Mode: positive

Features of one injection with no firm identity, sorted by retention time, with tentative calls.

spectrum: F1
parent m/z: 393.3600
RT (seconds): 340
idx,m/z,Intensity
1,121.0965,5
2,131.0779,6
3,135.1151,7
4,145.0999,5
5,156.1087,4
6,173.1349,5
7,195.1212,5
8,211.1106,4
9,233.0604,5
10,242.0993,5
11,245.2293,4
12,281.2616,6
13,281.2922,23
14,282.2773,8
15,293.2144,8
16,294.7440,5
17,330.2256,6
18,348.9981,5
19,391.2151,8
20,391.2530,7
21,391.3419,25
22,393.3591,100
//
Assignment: Fragments with one fitting formula: 145.0999 C11H13+, 121.0965 C4H13N2O2+. No confident formula. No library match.

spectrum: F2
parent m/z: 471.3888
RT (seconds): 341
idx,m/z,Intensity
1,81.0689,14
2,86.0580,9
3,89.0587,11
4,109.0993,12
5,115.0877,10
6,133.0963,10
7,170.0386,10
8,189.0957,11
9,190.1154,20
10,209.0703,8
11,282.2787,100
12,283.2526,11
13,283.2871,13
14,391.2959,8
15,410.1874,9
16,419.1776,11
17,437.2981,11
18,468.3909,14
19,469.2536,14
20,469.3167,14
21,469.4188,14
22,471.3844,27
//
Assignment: Fragments with one fitting formula: 133.0963 C5H13N2O2+, 89.0587 C4H9O2+, 81.0689 C6H9+. No confident formula. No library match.

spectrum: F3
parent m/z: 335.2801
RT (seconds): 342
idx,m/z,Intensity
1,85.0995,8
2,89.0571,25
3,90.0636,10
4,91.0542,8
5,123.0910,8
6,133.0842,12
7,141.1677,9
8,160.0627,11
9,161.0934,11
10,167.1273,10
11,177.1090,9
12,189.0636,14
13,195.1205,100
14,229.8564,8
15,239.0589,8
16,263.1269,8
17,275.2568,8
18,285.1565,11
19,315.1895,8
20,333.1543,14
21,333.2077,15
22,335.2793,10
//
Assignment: Best ion formula, uncertain: C18H39O5+. This scan alone may not settle the call. Some main peaks are unassigned, so the spectrum may be mixed.

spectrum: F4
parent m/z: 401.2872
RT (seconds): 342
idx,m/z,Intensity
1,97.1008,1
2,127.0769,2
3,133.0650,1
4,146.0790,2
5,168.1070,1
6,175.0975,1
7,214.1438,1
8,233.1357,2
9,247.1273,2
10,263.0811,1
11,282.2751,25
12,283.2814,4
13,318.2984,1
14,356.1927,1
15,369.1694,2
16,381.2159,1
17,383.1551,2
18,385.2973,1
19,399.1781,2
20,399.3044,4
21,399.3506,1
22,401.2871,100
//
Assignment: The ion is C20H42NaO6+. This ion alone may not settle the call.

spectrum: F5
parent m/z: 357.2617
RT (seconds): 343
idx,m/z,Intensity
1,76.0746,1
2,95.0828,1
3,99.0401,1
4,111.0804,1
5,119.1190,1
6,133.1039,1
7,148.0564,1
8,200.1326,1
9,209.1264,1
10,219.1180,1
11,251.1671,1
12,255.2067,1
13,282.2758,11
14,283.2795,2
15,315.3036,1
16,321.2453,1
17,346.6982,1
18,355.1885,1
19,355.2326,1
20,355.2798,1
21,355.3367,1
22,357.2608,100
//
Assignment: Best ion formula, uncertain: C18H38NaO5+. This ion alone may not settle the call.

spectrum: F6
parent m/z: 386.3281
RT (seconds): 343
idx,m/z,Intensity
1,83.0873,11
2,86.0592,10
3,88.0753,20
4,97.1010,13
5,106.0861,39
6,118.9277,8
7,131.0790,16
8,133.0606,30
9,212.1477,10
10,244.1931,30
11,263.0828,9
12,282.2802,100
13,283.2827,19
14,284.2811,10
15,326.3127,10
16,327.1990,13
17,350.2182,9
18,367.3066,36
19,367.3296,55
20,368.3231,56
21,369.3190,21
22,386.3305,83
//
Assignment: Fragments with one fitting formula: 106.0861 C4H12NO2+, 97.1010 C7H13+, 88.0753 C4H10NO+, 86.0592 C4H8NO+. No confident formula. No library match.

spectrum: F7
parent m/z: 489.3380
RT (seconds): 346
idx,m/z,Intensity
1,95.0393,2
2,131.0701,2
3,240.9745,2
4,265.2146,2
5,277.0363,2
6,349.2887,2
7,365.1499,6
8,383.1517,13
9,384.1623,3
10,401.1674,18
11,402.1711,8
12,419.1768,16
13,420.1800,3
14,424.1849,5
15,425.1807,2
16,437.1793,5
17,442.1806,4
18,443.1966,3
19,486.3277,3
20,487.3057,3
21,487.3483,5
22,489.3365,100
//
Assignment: Best ion formula, uncertain: C24H50NaO8+. This ion alone may not settle the call.

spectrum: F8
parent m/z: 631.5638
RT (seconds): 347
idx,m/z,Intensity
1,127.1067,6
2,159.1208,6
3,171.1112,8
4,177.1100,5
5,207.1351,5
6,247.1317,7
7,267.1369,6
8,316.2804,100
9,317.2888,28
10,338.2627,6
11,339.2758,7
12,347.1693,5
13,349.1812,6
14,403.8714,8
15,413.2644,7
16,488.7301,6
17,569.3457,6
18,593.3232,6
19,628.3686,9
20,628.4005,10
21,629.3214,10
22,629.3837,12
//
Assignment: Best ion formula, uncertain: C36H75N2O6+. This scan alone may not settle the call. Some main peaks are unassigned, so the spectrum may be mixed.

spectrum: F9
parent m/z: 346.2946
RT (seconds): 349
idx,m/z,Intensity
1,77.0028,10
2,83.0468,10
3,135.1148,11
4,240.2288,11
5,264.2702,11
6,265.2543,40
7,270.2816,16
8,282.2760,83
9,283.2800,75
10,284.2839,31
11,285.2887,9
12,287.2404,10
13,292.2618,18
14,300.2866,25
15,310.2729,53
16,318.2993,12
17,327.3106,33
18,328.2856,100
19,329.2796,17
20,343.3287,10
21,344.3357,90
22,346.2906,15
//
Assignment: The ion is C19H40NO4+. This scan alone may not settle the call.

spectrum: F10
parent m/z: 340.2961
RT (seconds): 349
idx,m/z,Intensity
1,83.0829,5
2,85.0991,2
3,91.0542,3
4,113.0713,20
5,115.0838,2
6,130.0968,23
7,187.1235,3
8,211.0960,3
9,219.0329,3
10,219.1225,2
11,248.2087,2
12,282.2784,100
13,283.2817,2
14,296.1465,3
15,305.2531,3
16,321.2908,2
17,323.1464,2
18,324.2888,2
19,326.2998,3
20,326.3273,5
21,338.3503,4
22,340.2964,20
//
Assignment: Best ion formula, uncertain: C19H38N3O2+. This scan alone may not settle the call.
Peak assignments: 113.0713 C5H9N2O+; 130.0968 C5H12N3O+; 282.2784 C18H36NO+ (CH2N2O lost); 340.2964 C19H38N3O2+ precursor

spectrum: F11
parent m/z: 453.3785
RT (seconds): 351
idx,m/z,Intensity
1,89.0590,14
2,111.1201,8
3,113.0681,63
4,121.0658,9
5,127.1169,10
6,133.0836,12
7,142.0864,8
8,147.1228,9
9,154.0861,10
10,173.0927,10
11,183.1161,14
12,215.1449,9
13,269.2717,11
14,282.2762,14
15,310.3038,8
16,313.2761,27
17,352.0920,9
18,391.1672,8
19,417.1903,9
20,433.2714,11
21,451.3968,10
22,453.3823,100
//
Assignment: Fragments with one fitting formula: 154.0861 C8H12NO2+, 147.1228 C5H15N4O+, 89.0590 C4H9O2+. Possible markers: 89.0590 (polyethylene glycol unit). No confident formula. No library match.

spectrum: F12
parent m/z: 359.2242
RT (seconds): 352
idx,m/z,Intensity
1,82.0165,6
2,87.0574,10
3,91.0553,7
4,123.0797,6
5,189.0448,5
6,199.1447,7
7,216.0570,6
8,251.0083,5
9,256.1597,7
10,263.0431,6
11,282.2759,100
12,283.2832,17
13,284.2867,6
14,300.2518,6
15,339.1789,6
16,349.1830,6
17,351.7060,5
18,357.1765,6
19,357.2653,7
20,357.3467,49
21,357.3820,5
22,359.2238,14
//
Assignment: Fragments with one fitting formula: 123.0797 C8H11O+. No confident formula. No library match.

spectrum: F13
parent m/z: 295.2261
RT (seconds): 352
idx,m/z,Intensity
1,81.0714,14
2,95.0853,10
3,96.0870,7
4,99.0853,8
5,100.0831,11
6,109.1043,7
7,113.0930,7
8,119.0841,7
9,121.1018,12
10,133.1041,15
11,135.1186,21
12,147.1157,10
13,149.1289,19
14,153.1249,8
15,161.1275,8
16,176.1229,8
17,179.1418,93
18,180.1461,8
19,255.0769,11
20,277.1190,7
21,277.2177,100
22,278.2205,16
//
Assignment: The ion is C18H31O3+. This scan alone may not settle the call.

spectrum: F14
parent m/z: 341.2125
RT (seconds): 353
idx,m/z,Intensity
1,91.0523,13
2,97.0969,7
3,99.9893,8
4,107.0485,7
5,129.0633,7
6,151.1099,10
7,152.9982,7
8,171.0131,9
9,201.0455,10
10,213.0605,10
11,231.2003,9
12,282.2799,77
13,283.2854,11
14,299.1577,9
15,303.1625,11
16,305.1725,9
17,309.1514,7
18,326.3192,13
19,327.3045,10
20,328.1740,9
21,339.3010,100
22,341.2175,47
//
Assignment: Best ion formula, uncertain: C22H29O3+. This scan alone may not settle the call. Some main peaks are unassigned, so the spectrum may be mixed.

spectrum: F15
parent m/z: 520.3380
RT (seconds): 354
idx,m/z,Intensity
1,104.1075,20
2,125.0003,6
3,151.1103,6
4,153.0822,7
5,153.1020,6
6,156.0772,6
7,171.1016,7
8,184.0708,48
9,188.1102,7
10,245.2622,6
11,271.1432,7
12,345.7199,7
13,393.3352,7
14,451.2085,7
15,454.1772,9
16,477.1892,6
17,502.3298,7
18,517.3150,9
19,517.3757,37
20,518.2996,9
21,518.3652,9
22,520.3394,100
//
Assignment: The ion is C26H51NO7P+. This scan alone may not settle the call.
